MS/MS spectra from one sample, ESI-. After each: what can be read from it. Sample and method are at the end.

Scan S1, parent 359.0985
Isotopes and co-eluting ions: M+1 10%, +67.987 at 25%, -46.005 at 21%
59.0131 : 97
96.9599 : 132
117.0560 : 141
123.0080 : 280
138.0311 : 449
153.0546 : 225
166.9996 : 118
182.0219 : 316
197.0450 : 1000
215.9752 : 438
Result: Ion formula C15H19O10-; adduct and structure open. A better scan would help confirm this. Retention 4.9 min. CE 40.
Assigned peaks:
m/z 59.0131 C2H3O2-
m/z 138.0311 C7H6O3-•
m/z 153.0546 C8H9O3-
m/z 197.0450 C9H9O5-

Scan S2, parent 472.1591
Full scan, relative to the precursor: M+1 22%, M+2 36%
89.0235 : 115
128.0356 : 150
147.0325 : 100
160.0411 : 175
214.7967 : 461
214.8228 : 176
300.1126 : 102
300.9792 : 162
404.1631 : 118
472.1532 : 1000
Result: Unknown. Retention 4.9 min. CE 40.

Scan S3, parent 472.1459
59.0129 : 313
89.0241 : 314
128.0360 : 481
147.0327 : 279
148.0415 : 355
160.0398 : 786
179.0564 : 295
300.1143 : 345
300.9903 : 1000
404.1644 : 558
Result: Not annotated. The spectrum may be mixed. Retention 4.9 min. CE 40.

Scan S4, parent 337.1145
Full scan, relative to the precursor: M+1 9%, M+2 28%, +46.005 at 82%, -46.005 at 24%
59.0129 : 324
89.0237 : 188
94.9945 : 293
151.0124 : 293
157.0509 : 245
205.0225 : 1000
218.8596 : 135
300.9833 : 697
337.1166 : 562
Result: Mass differences fit C6H12O6 to 157.0509. Retention 4.9 min. CE 40.

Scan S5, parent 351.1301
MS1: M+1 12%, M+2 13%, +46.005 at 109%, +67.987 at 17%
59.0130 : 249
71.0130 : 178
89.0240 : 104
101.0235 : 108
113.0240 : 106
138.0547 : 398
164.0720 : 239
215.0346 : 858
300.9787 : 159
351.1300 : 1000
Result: No confident match or formula. Retention 4.9 min. CE 40.

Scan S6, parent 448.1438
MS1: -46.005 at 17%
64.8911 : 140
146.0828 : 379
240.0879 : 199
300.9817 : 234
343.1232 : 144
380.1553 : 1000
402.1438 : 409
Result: Best ion formula, uncertain: C16H27NNaO12-. Another ion of the same compound would help confirm this. Retention 4.9 min. CE 40.

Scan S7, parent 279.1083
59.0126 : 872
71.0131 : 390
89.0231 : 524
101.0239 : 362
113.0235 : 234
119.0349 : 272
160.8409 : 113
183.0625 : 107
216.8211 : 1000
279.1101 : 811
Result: Unknown. The spectrum may be mixed. Retention 4.9 min. CE 40.

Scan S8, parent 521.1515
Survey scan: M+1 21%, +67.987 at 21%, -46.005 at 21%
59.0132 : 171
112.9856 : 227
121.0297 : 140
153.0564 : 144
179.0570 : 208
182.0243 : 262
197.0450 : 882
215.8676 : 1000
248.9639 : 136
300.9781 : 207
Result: Best ion formula, uncertain: C21H29O15-. Retention 4.9 min. CE 40.

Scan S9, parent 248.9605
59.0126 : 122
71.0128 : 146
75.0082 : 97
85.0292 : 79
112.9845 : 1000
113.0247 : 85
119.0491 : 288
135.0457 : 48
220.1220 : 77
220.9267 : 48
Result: Likely salt cluster ion: C4H4O8Na3-. A better scan would help confirm this. The spectrum may be mixed. Retention 4.9 min. CE 40.

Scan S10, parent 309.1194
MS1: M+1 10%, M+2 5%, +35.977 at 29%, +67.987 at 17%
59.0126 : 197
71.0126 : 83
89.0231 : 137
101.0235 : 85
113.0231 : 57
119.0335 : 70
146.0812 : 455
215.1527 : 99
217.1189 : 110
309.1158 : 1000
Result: Likely formula C12H22O9 ([M-H]-, ion C12H21O9-). A better scan would help confirm this. Retention 4.9 min. CE 40.
Assigned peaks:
m/z 59.0126 C2H3O2-
m/z 71.0126 C3H3O2-
m/z 89.0231 C3H5O3-
m/z 101.0235 C4H5O3-
m/z 113.0231 C5H5O3-
m/z 119.0335 C4H7O4-
m/z 309.1158 C12H21O9- precursor

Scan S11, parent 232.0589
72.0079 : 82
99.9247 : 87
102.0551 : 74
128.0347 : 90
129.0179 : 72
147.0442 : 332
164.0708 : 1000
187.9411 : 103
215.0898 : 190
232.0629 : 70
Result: Likely Phenylalanine, NC(Cc1ccccc1)C(=O)O (C9H11NO2, [M-H+HCOONa]-). Another ion of the same compound would help confirm this. The spectrum may be mixed. Retention 4.9 min. CE 40.
Assigned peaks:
m/z 72.0079 C2H2NO2-
m/z 102.0551 C4H8NO2-
m/z 128.0347 C5H6NO3-
m/z 129.0179 C5H5O4-
m/z 147.0442 C9H7O2- (piece *C(Cc1ccccc1)C(=O)O)
m/z 164.0708 C9H10NO2-

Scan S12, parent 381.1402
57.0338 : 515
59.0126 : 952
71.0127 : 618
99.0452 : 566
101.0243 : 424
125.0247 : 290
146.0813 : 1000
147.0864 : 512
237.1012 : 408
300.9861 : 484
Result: Ion formula C15H25O11-; adduct and structure open. The spectrum may be mixed. Retention 4.9 min. CE 40.
Assigned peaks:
m/z 57.0338 C3H5O-
m/z 59.0126 C2H3O2-
m/z 71.0127 C3H3O2-
m/z 99.0452 C5H7O2-
m/z 101.0243 C4H5O3-

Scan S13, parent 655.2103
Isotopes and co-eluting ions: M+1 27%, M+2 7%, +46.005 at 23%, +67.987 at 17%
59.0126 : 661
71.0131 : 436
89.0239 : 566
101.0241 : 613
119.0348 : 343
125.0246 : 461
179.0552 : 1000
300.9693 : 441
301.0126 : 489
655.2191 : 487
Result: Best ion formula, uncertain: C26H39O19-. Retention 5.0 min. CE 40.
Assigned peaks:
m/z 59.0126 C2H3O2-
m/z 71.0131 C3H3O2-
m/z 89.0239 C3H5O3-
m/z 101.0241 C4H5O3-
m/z 119.0348 C4H7O4-
m/z 179.0552 C6H11O6-

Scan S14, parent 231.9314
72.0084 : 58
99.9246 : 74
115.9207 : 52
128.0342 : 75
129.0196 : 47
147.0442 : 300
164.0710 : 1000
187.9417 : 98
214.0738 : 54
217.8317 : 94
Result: Likely inorganic or metal-containing ion. A better scan would help confirm this. The spectrum may be mixed. Retention 4.9 min. CE 40.

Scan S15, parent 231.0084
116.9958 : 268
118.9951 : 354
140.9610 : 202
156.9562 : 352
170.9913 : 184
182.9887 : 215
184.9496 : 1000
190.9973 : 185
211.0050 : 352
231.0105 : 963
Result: No confident match or formula. The spectrum may be mixed. Retention 4.9 min. CE 40.

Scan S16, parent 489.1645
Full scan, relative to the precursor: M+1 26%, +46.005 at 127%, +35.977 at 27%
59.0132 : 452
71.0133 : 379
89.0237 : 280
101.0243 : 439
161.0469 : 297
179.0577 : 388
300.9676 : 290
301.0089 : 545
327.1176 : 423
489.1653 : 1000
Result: No confident match or formula. Retention 4.9 min. CE 40.

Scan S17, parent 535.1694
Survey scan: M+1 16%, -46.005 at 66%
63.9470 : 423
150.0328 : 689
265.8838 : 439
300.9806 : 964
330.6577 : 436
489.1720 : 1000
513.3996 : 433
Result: Best ion formula, uncertain: C22H31O15-. A better scan would help confirm this. Retention 4.9 min. CE 40.

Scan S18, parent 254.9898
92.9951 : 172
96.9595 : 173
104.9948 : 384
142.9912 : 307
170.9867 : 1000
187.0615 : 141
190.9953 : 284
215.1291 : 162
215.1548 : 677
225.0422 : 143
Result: Best ion formula, uncertain: C6H2F7O3-. A better scan would help confirm this. The spectrum may be mixed. Retention 5.0 min. CE 40.
Assigned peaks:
m/z 92.9951 C3F3-
m/z 104.9948 C4F3-
m/z 142.9912 C4F5-

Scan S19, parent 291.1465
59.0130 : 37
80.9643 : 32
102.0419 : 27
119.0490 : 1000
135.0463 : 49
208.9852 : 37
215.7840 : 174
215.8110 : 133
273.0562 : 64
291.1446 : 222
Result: Ranked ion formulas (unconfirmed): C14H19N4O3-, score 0.44. The spectrum may be mixed. Retention 5.0 min. CE 40.

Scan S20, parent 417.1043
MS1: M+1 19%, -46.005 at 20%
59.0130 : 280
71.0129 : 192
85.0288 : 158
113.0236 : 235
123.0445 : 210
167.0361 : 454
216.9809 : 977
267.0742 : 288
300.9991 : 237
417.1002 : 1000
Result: Best ion formula, uncertain: C17H21O12-. Retention 5.0 min. CE 40.

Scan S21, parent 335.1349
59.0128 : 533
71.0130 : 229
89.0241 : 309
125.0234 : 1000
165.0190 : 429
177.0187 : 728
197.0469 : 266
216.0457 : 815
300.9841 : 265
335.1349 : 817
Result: No annotation. The spectrum may be mixed. Retention 4.9 min. CE 40.

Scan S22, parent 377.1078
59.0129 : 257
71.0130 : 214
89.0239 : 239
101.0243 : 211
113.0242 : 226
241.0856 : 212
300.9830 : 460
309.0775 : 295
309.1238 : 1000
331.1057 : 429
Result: Ion formula C15H21O11-; adduct and structure open. A better scan would help confirm this. The spectrum may be mixed. Retention 4.9 min. CE 40.

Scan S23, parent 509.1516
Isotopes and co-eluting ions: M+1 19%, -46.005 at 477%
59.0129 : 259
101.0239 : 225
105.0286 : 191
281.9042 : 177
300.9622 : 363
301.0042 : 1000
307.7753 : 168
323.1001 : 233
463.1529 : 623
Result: Best ion formula, uncertain: C20H29O15-. Another ion of the same compound would help confirm this. Retention 4.9 min. CE 40.

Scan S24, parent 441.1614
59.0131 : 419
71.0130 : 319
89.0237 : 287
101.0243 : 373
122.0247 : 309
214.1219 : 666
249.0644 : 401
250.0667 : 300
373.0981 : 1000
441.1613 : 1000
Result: No confident match or formula. The spectrum may be mixed. Retention 4.9 min. CE 40.

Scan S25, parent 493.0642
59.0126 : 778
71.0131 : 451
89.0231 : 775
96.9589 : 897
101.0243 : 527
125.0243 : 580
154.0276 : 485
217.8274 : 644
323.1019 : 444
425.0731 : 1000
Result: Best ion formula, uncertain: C16H22NaO14S-. Another ion of the same compound would help confirm this. The spectrum may be mixed. Retention 4.9 min. CE 40.
Assigned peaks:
m/z 59.0126 C2H3O2-
m/z 71.0131 C3H3O2-
m/z 89.0231 C3H5O3-
m/z 96.9589 HO4S-
m/z 101.0243 C4H5O3-
m/z 125.0243 C6H5O3-
m/z 425.0731 C15H21O12S-

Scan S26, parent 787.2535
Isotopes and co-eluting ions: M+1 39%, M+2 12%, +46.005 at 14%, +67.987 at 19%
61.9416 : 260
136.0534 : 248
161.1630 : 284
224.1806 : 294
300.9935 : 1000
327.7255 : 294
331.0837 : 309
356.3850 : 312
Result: Best ion formula, uncertain: C31H47O23-. A better scan would help confirm this. Much of the strong signal is not assigned to this ion. Retention 4.9 min. CE 40.

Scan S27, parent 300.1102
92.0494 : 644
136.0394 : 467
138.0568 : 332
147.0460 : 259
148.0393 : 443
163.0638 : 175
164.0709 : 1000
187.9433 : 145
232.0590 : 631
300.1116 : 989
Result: Mass differences fit C6H10O5 to 138.0568. The spectrum may be mixed. Retention 4.9 min. CE 40.

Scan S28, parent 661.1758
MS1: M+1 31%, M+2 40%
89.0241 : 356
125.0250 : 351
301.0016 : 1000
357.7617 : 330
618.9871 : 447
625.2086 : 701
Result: Ion formula C25H38ClO18-; adduct and structure open. Another ion of the same compound would help confirm this. Retention 4.9 min. CE 40.

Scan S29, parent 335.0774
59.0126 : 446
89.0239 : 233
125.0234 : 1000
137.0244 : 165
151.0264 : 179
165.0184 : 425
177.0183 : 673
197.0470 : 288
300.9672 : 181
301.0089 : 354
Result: Not annotated. The spectrum may be mixed. Retention 4.9 min. CE 40.

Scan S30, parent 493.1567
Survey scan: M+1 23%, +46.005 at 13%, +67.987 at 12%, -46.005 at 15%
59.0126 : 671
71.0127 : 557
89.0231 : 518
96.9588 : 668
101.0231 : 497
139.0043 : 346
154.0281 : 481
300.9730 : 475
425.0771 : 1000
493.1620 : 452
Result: Ion formula C20H29O14-; adduct and structure open. Retention 4.9 min. CE 40.

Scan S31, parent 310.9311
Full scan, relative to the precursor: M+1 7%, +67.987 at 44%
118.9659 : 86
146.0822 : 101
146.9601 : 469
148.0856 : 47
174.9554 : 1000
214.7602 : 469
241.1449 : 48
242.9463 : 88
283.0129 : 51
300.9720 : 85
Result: Likely inorganic or metal-containing ion. Retention 4.9 min. CE 40.

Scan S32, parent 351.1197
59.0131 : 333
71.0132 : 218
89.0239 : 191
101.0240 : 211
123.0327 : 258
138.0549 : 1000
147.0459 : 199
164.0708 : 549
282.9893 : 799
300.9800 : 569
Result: Unknown. The spectrum may be mixed. Retention 5.0 min. CE 40.

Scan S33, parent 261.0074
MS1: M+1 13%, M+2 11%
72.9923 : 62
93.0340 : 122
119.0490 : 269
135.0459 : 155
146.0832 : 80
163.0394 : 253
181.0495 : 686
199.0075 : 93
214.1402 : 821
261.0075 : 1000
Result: Mass differences fit SO3 to 181.0495. Retention 4.9 min. CE 40.

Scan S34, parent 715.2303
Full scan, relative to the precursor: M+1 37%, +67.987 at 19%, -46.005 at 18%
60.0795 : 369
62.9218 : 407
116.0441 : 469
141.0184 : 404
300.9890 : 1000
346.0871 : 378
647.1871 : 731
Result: Best ion formula, uncertain: C28H43O21-. Another ion of the same compound would help confirm this. Retention 4.9 min. CE 40.

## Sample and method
Species: Triticum aestivum
Mass spectrometer: Thermo Q Exactive HF-X Orbitrap
Study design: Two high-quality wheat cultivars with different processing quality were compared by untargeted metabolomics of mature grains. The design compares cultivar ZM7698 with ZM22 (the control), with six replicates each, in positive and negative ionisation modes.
Material: grain
Strain: Zhengmai 7698
Extract: 80% methanol
Method: negative polarity, C18
Sample metadata: cultivar: ZM7698
Project: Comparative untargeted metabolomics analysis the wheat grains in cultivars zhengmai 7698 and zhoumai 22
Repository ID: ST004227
